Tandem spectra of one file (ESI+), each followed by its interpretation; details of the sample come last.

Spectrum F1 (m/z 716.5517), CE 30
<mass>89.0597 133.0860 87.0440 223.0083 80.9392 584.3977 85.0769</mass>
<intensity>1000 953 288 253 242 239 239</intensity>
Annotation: Likely formula C36H74O12 ([M+NH4]+, ion C36H78NO12+). Likely class: Organooxygen compounds. Retention 24.8 min.
Ranked candidates for C36H74O12 [M+NH4]+: CCCCCCCCCCCCCCOCCOCCOCCOCCOCCOCCOCCOCCOCCOCCOCCO 0.27; something else 0.73
Annotated peaks: 223.0083: C6H7O9+; 133.0860: C6H13O3+; 89.0597: C4H9O2+; 87.0440: C4H7O2+

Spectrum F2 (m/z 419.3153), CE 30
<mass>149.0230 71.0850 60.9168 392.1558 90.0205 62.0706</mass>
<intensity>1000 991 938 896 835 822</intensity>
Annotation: [M+H]+ of C26H42O4; a weak lead is Diisononyl phthalate, CC(C)CCCCCCOC(=O)c1ccccc1C(=O)OCCCCCCC(C)C or something close to it. Much of the strong signal is not assigned to this ion. Retention 24.8 min.

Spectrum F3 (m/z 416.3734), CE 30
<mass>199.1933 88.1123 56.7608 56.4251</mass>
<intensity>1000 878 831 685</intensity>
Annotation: Tentative composition C24H50NO4+. This scan alone may not settle the call. The spectrum may be mixed. Retention 24.8 min.
Ranked candidates for C24H46O4 [M+NH4]+: Dilauroyl peroxide, CCCCCCCCCCCC(=O)OOC(=O)CCCCCCCCCCC 0.18; something else 0.82
Annotated peaks: 88.1123: C5H14N+

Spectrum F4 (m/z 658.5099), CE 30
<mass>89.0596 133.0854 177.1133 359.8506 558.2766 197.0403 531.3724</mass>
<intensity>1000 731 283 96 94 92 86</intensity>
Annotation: Likely formula C33H68O11 ([M+NH4]+, ion C33H72NO11+). Likely class: Organooxygen compounds. Retention 24.8 min.
Ranked candidates for C33H68O11 [M+NH4]+: C13-Alcohol-10-ethoxylate, CCCCCCCCCCCCCOCCOCCOCCOCCOCCOCCOCCOCCOCCOCCO 0.23; CCCCCCCCCCCC(C)OCCOCCOCCOCCOCCOCCOCCOCCOCCOCCO 0.20; CC(C)CCCCCCCCCCOCCOCCOCCOCCOCCOCCOCCOCCOCCOCCO 0.05; something else 0.52
Annotated peaks: 133.0854: C6H13O3+; 89.0596: C4H9O2+

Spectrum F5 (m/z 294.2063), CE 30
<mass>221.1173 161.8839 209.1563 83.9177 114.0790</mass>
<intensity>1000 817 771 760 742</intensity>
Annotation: The ion is C17H28NO3+. Much of the strong signal is not assigned to this ion. Retention 24.8 min.

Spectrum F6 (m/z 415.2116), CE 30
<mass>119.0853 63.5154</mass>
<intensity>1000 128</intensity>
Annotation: The ion is C24H31O6+. This scan alone may not settle the call. Retention 24.8 min.
Ranked candidates: Schizandrin, COc1cc2c(c(OC)c1OC)-c1c(cc(OC)c(OC)c1OC)CC(C)(O)C(C)C2 as [M+H-H2O]+ 0.21; Dimethyldibenzylidene sorbitol, Cc1ccc(C2OC3COC(c4ccc(C)c(C)c4)OC3C(C(O)CO)O2)cc1C as [M+H]+ 0.04; something else 0.75
Annotated peaks: 119.0853: C9H11+

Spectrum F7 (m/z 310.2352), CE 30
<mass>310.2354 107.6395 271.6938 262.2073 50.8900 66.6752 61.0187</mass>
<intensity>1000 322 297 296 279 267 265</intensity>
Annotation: The ion is C16H33NNaO3+. Another ion of the same compound would help confirm this. Much of the strong signal is not assigned to this ion. Retention 24.8 min.

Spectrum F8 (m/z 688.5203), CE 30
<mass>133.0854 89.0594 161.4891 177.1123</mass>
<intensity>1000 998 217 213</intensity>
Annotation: Likely formula C34H70O12 ([M+NH4]+, ion C34H74NO12+). Likely class: Organooxygen compounds. Retention 24.8 min.
Ranked candidates for C34H70O12 [M+NH4]+: CCCCCCCCCCCCOCCOCCOCCOCCOCCOCCOCCOCCOCCOCCOCCO 0.36; CCCCCCCCCCC(C)OCCOCCOCCOCCOCCOCCOCCOCCOCCOCCOCCO (in silico) 0.04; something else 0.60
Annotated peaks: 177.1123: C8H17O4+; 133.0854: C6H13O3+; 89.0594: C4H9O2+

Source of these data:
Organism: Caenorhabditis elegans
MS platform: Thermo Orbitrap ID-X Tribrid
Medium: NGM plates with OP50, 51 mM NaCl
Time: day 1 adult
Material: whole worms (day 1 adults)
Genotype: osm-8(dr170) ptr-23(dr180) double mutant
Method: positive mode lipidomics, C18
Sample: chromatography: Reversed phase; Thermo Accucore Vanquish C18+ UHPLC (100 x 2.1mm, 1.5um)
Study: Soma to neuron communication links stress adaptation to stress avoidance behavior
